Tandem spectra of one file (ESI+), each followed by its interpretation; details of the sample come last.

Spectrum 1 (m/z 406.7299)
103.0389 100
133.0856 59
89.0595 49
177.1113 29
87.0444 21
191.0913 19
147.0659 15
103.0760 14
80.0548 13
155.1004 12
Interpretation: Small ions: 103.0760 C5H11O2+, 103.0389 C4H7O3+, 89.0595 C4H9O2+, 87.0444 C4H7O2+. tR 3.3 min.

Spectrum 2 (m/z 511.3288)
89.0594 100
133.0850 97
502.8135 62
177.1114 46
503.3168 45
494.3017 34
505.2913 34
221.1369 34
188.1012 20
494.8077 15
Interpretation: Ion formula probably C28H47O8+. A better scan would help confirm this. tR 3.4 min.

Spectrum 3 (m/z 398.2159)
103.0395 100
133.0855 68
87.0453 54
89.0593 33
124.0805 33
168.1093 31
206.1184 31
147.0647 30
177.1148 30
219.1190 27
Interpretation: Likely magnesium adduct ion: MgC16H37NO6Cl+. (p = 0.57). tR 3.3 min.

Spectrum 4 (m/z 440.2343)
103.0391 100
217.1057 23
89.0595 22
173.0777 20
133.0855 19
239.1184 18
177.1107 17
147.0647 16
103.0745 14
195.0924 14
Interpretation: Small ions: 103.0391 C4H7O3+, 89.0595 C4H9O2+. tR 3.3 min.

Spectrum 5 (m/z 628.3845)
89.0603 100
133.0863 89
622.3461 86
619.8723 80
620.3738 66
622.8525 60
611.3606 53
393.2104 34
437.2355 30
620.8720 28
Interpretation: Small ions: 89.0603 C4H9O2+. tR 3.4 min.

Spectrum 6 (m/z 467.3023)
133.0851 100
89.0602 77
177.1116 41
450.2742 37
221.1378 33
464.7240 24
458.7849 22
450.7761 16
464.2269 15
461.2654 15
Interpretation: Ion formula probably C26H43O7+. A better scan would help confirm this. (p = 0.75). tR 3.3 min.

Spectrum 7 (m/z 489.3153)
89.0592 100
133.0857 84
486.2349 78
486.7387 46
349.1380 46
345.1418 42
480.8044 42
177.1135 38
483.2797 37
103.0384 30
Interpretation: Small ions: 103.0384 C4H7O3+, 89.0592 C4H9O2+. tR 3.4 min.

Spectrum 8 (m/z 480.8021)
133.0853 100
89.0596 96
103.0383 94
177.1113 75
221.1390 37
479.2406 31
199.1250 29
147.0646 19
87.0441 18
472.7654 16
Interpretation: Small ions: 103.0383 C4H7O3+, 89.0596 C4H9O2+, 87.0441 C4H7O2+. tR 3.4 min.

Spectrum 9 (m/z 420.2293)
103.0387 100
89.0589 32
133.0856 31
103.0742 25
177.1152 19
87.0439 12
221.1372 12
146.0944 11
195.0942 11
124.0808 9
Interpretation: Small ions: 103.0387 C4H7O3+, 89.0589 C4H9O2+, 87.0439 C4H7O2+. tR 3.3 min.

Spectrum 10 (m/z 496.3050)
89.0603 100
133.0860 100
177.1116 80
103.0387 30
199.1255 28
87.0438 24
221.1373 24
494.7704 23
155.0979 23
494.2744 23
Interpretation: Small ions: 103.0387 C4H7O3+, 89.0603 C4H9O2+, 87.0438 C4H7O2+. Formula candidates: C23H47NO8P+ (62% of fragment height). tR 3.4 min.

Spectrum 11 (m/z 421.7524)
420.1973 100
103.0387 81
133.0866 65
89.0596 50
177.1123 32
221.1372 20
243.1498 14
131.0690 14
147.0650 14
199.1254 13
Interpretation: Small ions: 103.0387 C4H7O3+, 89.0596 C4H9O2+. tR 3.3 min.

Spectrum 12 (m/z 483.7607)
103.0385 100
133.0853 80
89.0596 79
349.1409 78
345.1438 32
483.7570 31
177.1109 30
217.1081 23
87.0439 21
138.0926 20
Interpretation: Small ions: 103.0385 C4H7O3+, 89.0596 C4H9O2+, 87.0439 C4H7O2+. tR 3.4 min.

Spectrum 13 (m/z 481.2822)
103.0386 100 C4H7O3+
89.0597 66 C4H9O2+
133.0849 57
177.1122 45
147.0643 20 C6H11O4+
199.1265 17
87.0446 15 C4H7O2+
221.1413 15
235.1142 13
102.0678 12
Interpretation: Ion formula probably C26H41O8+. A better scan would help confirm this. (p = 0.62). tR 3.4 min.

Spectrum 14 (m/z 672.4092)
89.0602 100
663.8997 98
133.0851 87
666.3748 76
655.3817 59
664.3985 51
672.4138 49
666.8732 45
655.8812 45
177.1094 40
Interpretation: Neutral losses: NH3 to 655.3817. Small ions: 89.0602 C4H9O2+. tR 3.4 min.

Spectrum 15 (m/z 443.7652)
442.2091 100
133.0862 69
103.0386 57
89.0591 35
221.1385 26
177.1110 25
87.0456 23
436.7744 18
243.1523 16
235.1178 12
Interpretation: Small ions: 103.0386 C4H7O3+, 89.0591 C4H9O2+. tR 3.3 min.

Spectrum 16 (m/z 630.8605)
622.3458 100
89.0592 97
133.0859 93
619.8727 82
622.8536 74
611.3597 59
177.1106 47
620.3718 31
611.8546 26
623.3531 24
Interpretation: Small ions: 89.0592 C4H9O2+. tR 3.3 min.

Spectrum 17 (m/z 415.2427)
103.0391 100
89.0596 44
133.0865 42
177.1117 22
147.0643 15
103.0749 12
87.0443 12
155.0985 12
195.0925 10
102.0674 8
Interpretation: Small ions: 103.0391 C4H7O3+, 89.0596 C4H9O2+, 87.0443 C4H7O2+. tR 3.2 min.

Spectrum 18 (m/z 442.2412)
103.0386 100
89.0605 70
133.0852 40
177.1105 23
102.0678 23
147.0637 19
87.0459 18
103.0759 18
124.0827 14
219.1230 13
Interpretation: Small ions: 103.0759 C5H11O2+, 103.0386 C4H7O3+, 89.0605 C4H9O2+. tR 3.4 min.

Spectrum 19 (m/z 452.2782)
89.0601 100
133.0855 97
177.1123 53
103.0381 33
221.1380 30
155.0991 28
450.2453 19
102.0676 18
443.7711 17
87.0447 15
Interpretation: Small ions: 103.0381 C4H7O3+, 89.0601 C4H9O2+, 87.0447 C4H7O2+. Formula candidates: C21H43NO7P+ (63% of fragment height). tR 3.3 min.

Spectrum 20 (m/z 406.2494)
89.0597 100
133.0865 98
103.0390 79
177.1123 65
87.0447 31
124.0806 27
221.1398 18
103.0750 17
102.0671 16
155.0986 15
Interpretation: Small ions: 103.0390 C4H7O3+, 89.0597 C4H9O2+, 87.0447 C4H7O2+. tR 3.2 min.

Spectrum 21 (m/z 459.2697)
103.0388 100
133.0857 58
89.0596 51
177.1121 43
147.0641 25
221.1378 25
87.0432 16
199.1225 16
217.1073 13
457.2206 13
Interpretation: Small ions: 103.0388 C4H7O3+, 89.0596 C4H9O2+, 87.0432 C4H7O2+. tR 3.3 min.

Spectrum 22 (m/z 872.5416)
872.5435 100 C38H82NO20+ (precursor)
133.0855 38
89.0591 36 C4H9O2+ (*CCOCCO)
177.1112 14
855.5142 13 C38H79O20+ loss of NH3
87.0430 8 C4H7O2+
221.1372 6 C10H21O5+ (*CCOCCOCCOCCOCCO)
125.0617 4
83.0478 4
211.1285 4
Interpretation: Likely OCCOCCOCCOCCOCCOCCOCCOCCOCCOCCOCCOCCOCCOCCOCCOCCOCCOCCOCCO (C38H78O20, [M+NH4]+). Class: Organooxygen compounds. (p = 0.72). tR 3.3 min.
Possible structures for C38H78O20 [M+NH4]+ (probability): 72% OCCOCCOCCOCCOCCOCCOCCOCCOCCOCCOCCOCCOCCOCCOCCOCCOCCOCCOCCO; 28% not listed

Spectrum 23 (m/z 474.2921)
133.0862 100
89.0596 79 C4H9O2+
177.1118 61
103.0392 50 C4H7O3+
472.2580 40
155.0982 19
87.0445 18 C4H7O2+
472.7519 18
472.2106 15
465.7744 15
Interpretation: Ion formula probably C20H44NO11+. (p = 0.50). tR 3.4 min.

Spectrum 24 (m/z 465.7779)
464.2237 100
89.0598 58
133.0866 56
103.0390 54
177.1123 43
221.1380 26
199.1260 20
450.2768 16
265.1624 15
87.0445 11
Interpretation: Small ions: 103.0390 C4H7O3+, 89.0598 C4H9O2+, 87.0445 C4H7O2+. tR 3.4 min.

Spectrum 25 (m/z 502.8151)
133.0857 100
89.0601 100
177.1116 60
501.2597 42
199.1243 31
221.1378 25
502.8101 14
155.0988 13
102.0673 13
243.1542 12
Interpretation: Small ions: 89.0601 C4H9O2+. tR 3.4 min.

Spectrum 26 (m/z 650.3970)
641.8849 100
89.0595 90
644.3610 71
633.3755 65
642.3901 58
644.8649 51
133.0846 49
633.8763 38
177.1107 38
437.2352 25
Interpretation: Ion formula C28H60NO15+; adduct and structure open. A better scan would help confirm this. tR 3.4 min.

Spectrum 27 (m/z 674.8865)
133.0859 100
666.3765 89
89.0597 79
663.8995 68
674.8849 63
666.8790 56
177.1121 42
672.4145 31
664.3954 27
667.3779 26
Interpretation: Small ions: 89.0597 C4H9O2+. tR 3.4 min.

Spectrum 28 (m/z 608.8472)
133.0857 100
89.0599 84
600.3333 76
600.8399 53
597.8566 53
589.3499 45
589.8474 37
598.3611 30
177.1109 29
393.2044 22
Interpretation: Small ions: 89.0599 C4H9O2+. tR 3.3 min.

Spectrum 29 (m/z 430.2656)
89.0596 100 C4H9O2+
133.0853 92
103.0382 57 C4H7O3+
177.1110 56
221.1374 30 C10H21O5+
155.0983 26
199.1251 18
103.0756 16 C5H11O2+
87.0448 16 C4H7O2+
102.0668 14
Interpretation: Ion formula probably C18H40NO10+. (p = 0.58). tR 3.3 min.
Possible structures for C18H36O10 [M+NH4]+ (probability): 13% COC(=O)CCOCCOCCOCCOCCOCCOCCOCCO; 4% OCCOCCOCCOC=COCCOCCOCCOCCOCCO; 83% not listed

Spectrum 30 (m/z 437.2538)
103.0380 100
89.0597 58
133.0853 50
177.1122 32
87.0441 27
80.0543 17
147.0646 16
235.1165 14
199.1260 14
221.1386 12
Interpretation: Small ions: 103.0380 C4H7O3+, 89.0597 C4H9O2+, 87.0441 C4H7O2+. tR 3.3 min.

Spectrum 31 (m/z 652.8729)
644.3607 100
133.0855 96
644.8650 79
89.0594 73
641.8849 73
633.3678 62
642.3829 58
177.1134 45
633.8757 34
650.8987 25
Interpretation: Small ions: 89.0594 C4H9O2+. tR 3.4 min.

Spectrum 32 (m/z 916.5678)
916.5639 100 C40H86NO21+ (precursor)
133.0854 37
89.0583 21
177.1112 15
87.0434 10 C4H7O2+
221.1310 10 C17H17+
291.1572 8 C17H23O4+
319.1615 8
789.9957 6
900.5451 5
Interpretation: Ion formula probably C40H86NO21+. A better scan would help confirm this. (p = 0.72). tR 3.3 min.

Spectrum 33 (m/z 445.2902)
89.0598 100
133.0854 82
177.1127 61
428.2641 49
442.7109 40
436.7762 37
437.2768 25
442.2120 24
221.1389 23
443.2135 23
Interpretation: Neutral losses: NH3 to 428.2641. Formula candidates: C22H41N2O7+ (52% of fragment height). Assuming C22H41N2O7+: assigned ions: 428.2641 C22H38NO7+, 221.1389 C10H21O5+, 89.0598 C4H9O2+. tR 3.3 min.

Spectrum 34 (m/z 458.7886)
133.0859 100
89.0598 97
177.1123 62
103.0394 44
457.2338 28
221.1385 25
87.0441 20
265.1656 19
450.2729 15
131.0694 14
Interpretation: Small ions: 103.0394 C4H7O3+, 89.0598 C4H9O2+, 87.0441 C4H7O2+. tR 3.3 min.

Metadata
Organism or sample type: Homo sapiens
Mass spectrometer: maXis impact HD
Method: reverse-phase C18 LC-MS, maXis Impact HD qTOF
Material: stool (fecal swab)
Extract: 90% ethanol-water
Study: American Gut Phase 1 - Metabolomics
Keywords: human, stool, fecal, metabolome
Accession: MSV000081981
